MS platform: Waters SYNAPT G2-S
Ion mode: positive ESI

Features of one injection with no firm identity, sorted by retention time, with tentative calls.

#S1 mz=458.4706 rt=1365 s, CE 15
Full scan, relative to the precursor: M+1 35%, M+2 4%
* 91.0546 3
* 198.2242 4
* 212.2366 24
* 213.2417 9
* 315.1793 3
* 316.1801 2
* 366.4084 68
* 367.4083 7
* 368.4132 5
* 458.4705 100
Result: Formula candidates: C32H60N+ 0.24. Losses from the precursor: C3H9NO2 to 367.4083.

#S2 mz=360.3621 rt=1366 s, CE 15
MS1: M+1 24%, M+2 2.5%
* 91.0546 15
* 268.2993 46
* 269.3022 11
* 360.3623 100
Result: Likely Cetalkonium, CCCCCCCCCCCCCCCC[N+](C)(C)Cc1ccccc1 or a close isomer (C25H46N, [M]+). Likely class: Benzene and substituted derivatives.
Peaks: 91.0546 C7H7+; 268.2993 C18H38N+; 360.3623 C25H46N+ precursor
Chance of each structure for C25H46N [M]+: Cetalkonium, CCCCCCCCCCCCCCCC[N+](C)(C)Cc1ccccc1 0.80; not listed 0.20

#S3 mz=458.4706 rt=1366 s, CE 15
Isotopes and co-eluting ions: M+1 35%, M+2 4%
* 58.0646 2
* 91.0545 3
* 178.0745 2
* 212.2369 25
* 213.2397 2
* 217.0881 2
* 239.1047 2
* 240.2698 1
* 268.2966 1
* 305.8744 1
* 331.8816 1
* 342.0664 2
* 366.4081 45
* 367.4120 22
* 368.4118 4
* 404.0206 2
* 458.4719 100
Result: Likely benzyl-didodecyl-methylazanium, CCCCCCCCCCCC[N+](C)(CCCCCCCCCCCC)Cc1ccccc1 or a close isomer (C32H60N, [M]+). Likely class: Benzene and substituted derivatives.
Peaks: 58.0646 C3H8N+; 91.0545 C7H7+; 212.2369 C14H30N+; 366.4081 C25H52N+; 458.4719 C32H60N+ precursor
Chance of each structure for C32H60N [M]+: benzyl-didodecyl-methylazanium, CCCCCCCCCCCC[N+](C)(CCCCCCCCCCCC)Cc1ccccc1 0.73; not listed 0.27

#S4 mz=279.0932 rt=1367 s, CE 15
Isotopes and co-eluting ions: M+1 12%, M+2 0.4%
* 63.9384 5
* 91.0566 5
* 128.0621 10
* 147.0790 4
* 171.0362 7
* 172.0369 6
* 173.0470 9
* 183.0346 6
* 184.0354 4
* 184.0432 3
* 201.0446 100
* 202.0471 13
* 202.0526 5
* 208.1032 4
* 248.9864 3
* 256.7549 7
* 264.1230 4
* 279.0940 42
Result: Tentatively Triphenylphosphine oxide, O=P(c1ccccc1)(c1ccccc1)c1ccccc1 (C18H15OP, [M+H]+). Likely class: Benzene and substituted derivatives. A better scan would help confirm this.
Peaks: 201.0446 C12H10OP+; 279.0940 C18H16OP+ precursor
Chance of each structure for C18H15OP [M+H]+: Triphenylphosphine oxide, O=P(c1ccccc1)(c1ccccc1)c1ccccc1 0.58; not listed 0.42

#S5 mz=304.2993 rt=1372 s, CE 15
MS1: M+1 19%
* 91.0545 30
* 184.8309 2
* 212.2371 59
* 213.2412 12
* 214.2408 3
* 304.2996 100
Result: Likely Benzododecinium, CCCCCCCCCCCC[N+](C)(C)Cc1ccccc1 or a close isomer (C21H38N, [M]+). A better scan would help confirm this.
Peaks: 91.0545 C7H7+; 212.2371 C14H30N+; 304.2996 C21H38N+ precursor
Chance of each structure for C21H38N [M]+: Benzododecinium, CCCCCCCCCCCC[N+](C)(C)Cc1ccccc1 0.88; not listed 0.12

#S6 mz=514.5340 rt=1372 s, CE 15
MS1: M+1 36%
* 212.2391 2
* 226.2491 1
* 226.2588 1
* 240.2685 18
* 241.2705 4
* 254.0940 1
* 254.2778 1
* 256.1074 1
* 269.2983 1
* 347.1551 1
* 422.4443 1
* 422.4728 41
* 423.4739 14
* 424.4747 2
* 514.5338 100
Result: Tentatively benzyl-methyl-di(tetradecyl)azanium, CCCCCCCCCCCCCC[N+](C)(CCCCCCCCCCCCCC)Cc1ccccc1 or a related isomer (C36H68N, [M]+). Likely class: Benzene and substituted derivatives.
Peaks: 240.2685 C16H34N+; 422.4728 C29H60N+; 514.5338 C36H68N+ precursor
Chance of each structure for C36H68N [M]+: benzyl-methyl-di(tetradecyl)azanium, CCCCCCCCCCCCCC[N+](C)(CCCCCCCCCCCCCC)Cc1ccccc1 0.37; CCCCCCCCCCCCCCC[N+](C)(CCCCCCCCCCCCC)Cc1ccccc1 (in silico) 0.05; not listed 0.58

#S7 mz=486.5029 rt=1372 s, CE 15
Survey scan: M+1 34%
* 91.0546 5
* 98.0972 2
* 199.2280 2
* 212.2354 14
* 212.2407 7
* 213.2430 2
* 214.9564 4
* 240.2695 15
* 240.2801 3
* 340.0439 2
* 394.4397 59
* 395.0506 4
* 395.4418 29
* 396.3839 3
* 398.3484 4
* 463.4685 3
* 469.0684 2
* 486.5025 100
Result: Ion formula probably C34H64N+. The call may need more than this one scan.
Peaks: 91.0546 C7H7+; 98.0972 C6H12N+; 212.2354 C14H30N+; 240.2695 C16H34N+; 394.4397 C27H56N+; 486.5025 C34H64N+ precursor
Chance of each structure for C34H64N [M]+: benzyl-methyl-di(tridecyl)azanium, CCCCCCCCCCCCC[N+](C)(CCCCCCCCCCCCC)Cc1ccccc1 0.13; CCCCCCCCCCCCCC[N+](C)(CCCCCCCCCCCC)Cc1ccccc1 (in silico) 0.10; not listed 0.77

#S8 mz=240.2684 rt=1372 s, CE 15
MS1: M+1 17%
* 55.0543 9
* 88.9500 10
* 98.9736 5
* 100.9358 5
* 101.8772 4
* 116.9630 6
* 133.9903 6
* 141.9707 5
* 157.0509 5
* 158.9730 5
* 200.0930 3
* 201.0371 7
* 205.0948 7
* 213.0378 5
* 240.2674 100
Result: Composition C16H34N+; not identified further. May be an in-source fragment.

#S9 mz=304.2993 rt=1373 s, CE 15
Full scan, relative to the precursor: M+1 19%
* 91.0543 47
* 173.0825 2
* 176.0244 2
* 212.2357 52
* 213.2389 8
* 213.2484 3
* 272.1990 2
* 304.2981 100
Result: Likely Benzododecinium, CCCCCCCCCCCC[N+](C)(C)Cc1ccccc1 or a close isomer (C21H38N, [M]+). Likely class: Benzene and substituted derivatives. A better scan would help confirm this.
Peaks: 91.0543 C7H7+; 212.2357 C14H30N+; 304.2981 C21H38N+ precursor
Chance of each structure for C21H38N [M]+: Benzododecinium, CCCCCCCCCCCC[N+](C)(C)Cc1ccccc1 0.88; not listed 0.12

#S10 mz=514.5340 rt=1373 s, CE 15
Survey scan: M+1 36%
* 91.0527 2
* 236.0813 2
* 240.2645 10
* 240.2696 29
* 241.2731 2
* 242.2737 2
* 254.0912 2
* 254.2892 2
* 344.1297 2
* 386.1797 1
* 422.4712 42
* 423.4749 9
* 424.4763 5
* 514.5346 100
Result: Ion formula probably C36H68N+.
Peaks: 91.0527 C7H7+; 240.2696 C16H34N+; 422.4712 C29H60N+; 514.5346 C36H68N+ precursor
Chance of each structure for C36H68N [M]+: benzyl-methyl-di(tetradecyl)azanium, CCCCCCCCCCCCCC[N+](C)(CCCCCCCCCCCCCC)Cc1ccccc1 0.33; not listed 0.67

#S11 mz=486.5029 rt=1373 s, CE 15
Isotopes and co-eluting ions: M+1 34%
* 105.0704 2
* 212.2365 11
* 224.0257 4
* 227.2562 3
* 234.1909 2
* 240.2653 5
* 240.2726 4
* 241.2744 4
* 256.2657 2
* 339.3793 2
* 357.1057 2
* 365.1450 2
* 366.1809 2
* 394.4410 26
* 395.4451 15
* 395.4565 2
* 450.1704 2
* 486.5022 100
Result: Ion formula probably C34H64N+. Likely class: Benzene and substituted derivatives.
Peaks: 105.0704 C8H9+; 212.2365 C14H30N+; 240.2653 C16H34N+; 394.4410 C27H56N+; 395.4565 C28H59+; 486.5022 C34H64N+ precursor

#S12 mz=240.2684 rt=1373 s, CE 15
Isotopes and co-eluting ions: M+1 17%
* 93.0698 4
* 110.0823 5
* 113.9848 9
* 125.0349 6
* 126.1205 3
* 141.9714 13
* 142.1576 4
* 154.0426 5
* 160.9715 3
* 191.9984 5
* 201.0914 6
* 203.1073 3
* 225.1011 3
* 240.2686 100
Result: Composition C16H34N+; not identified further. May be an in-source fragment.

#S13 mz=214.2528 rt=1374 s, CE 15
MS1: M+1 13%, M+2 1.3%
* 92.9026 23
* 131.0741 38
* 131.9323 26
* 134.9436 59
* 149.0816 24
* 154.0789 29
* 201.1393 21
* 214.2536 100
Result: Ion formula probably C14H32N+. Much of the strong signal is not assigned to this ion.

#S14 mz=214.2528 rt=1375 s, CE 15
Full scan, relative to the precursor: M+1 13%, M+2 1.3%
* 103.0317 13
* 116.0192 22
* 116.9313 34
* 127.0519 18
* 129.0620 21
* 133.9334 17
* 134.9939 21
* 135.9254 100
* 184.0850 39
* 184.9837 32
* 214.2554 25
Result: Ion formula probably C14H32N+. Much of the strong signal is not assigned to this ion.

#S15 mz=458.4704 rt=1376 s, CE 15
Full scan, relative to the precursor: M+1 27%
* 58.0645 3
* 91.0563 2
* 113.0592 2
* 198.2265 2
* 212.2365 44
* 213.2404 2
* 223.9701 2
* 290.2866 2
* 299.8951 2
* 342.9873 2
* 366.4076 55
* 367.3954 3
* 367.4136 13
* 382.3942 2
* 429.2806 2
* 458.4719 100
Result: Formula candidates: C32H60N+ 0.39. Low-mass fragments fit 58.0645 C3H8N+.

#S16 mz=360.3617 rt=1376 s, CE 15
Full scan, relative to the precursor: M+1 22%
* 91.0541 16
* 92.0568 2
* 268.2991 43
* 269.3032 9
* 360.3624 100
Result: Likely Cetalkonium, CCCCCCCCCCCCCCCC[N+](C)(C)Cc1ccccc1 or a close isomer (C25H46N, [M]+). Likely class: Benzene and substituted derivatives.
Peaks: 91.0541 C7H7+; 268.2991 C18H38N+; 360.3624 C25H46N+ precursor
Chance of each structure for C25H46N [M]+: Cetalkonium, CCCCCCCCCCCCCCCC[N+](C)(C)Cc1ccccc1 0.80; not listed 0.20

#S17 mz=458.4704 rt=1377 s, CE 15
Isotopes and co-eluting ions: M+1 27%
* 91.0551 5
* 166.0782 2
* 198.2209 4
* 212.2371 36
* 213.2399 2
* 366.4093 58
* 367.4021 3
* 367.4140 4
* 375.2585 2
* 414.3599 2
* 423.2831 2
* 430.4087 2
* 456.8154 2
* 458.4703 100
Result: Likely benzyl-didodecyl-methylazanium, CCCCCCCCCCCC[N+](C)(CCCCCCCCCCCC)Cc1ccccc1 or a close isomer (C32H60N, [M]+). Likely class: Benzene and substituted derivatives.
Peaks: 91.0551 C7H7+; 198.2209 C13H28N+; 212.2371 C14H30N+; 366.4093 C25H52N+; 458.4703 C32H60N+ precursor
Chance of each structure for C32H60N [M]+: benzyl-didodecyl-methylazanium, CCCCCCCCCCCC[N+](C)(CCCCCCCCCCCC)Cc1ccccc1 0.74; not listed 0.26

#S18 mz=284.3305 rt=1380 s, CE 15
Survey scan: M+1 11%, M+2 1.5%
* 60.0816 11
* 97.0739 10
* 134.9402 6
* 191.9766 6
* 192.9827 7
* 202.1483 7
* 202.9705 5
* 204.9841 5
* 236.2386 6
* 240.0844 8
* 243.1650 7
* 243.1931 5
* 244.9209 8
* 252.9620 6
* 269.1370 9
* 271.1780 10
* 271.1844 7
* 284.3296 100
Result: Ion formula probably C19H42N+.

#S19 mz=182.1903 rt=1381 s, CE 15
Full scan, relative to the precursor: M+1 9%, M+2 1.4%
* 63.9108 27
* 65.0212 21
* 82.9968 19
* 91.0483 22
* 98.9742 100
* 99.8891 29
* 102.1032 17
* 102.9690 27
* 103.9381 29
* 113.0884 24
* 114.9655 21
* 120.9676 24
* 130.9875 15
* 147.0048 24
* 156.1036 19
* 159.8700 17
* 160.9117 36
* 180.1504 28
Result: Ion formula probably C12H24N+. Much of the strong signal is not assigned to this ion.

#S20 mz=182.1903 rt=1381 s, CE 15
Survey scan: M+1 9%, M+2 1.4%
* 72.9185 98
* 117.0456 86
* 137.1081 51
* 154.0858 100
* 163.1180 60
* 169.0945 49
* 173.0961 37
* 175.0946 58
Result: Ion formula probably C12H24N+. Much of the strong signal is not assigned to this ion.

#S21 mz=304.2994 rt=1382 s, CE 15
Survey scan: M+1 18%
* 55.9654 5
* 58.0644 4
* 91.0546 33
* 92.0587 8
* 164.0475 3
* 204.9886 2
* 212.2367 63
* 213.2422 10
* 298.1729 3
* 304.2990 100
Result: Likely Benzododecinium, CCCCCCCCCCCC[N+](C)(C)Cc1ccccc1 or a close isomer (C21H38N, [M]+). A better scan would help confirm this.
Peaks: 58.0644 C3H8N+; 91.0546 C7H7+; 212.2367 C14H30N+; 304.2990 C21H38N+ precursor
Chance of each structure for C21H38N [M]+: Benzododecinium, CCCCCCCCCCCC[N+](C)(C)Cc1ccccc1 0.88; not listed 0.12

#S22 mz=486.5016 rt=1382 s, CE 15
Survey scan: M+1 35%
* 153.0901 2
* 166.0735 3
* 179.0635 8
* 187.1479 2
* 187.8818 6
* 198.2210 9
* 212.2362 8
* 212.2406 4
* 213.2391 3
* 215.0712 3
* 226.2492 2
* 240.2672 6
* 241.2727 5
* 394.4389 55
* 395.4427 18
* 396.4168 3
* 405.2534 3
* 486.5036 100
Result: Ion formula probably C34H64N+. Likely class: Benzene and substituted derivatives.
Peaks: 198.2210 C13H28N+; 212.2362 C14H30N+; 240.2672 C16H34N+; 394.4389 C27H56N+; 486.5036 C34H64N+ precursor

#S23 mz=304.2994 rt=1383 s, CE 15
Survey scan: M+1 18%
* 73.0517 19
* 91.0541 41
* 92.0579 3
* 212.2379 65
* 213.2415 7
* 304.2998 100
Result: Likely Benzododecinium, CCCCCCCCCCCC[N+](C)(C)Cc1ccccc1 or a close isomer (C21H38N, [M]+). Likely class: Benzene and substituted derivatives. A better scan would help confirm this.
Peaks: 91.0541 C7H7+; 212.2379 C14H30N+; 304.2998 C21H38N+ precursor
Chance of each structure for C21H38N [M]+: Benzododecinium, CCCCCCCCCCCC[N+](C)(C)Cc1ccccc1 0.90; not listed 0.10

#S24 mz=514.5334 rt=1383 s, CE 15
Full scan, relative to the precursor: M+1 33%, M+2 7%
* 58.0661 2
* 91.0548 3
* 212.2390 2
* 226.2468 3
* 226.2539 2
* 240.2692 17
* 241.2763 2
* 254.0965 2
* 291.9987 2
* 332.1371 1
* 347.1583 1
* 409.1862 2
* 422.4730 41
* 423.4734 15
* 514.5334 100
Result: Tentatively benzyl-methyl-di(tetradecyl)azanium, CCCCCCCCCCCCCC[N+](C)(CCCCCCCCCCCCCC)Cc1ccccc1 or a related isomer (C36H68N, [M]+). Likely class: Benzene and substituted derivatives.
Peaks: 58.0661 C3H8N+; 91.0548 C7H7+; 226.2539 C15H32N+; 240.2692 C16H34N+; 422.4730 C29H60N+; 514.5334 C36H68N+ precursor
Chance of each structure for C36H68N [M]+: benzyl-methyl-di(tetradecyl)azanium, CCCCCCCCCCCCCC[N+](C)(CCCCCCCCCCCCCC)Cc1ccccc1 0.37; CCCCCCCCCCCCCCC[N+](C)(CCCCCCCCCCCCC)Cc1ccccc1 (in silico) 0.05; not listed 0.58

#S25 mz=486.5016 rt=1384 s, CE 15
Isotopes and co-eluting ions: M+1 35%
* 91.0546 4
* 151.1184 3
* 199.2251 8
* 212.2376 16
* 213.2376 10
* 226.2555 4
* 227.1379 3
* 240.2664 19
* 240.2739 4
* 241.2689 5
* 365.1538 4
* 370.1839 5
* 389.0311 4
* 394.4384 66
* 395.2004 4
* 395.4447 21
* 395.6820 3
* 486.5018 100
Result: Ion formula probably C34H64N+. The call may need more than this one scan.
Peaks: 91.0546 C7H7+; 212.2376 C14H30N+; 240.2664 C16H34N+; 394.4384 C27H56N+; 486.5018 C34H64N+ precursor
Chance of each structure for C34H64N [M]+: benzyl-methyl-di(tridecyl)azanium, CCCCCCCCCCCCC[N+](C)(CCCCCCCCCCCCC)Cc1ccccc1 0.13; CCCCCCCCCCCCCC[N+](C)(CCCCCCCCCCCC)Cc1ccccc1 (in silico) 0.10; not listed 0.77
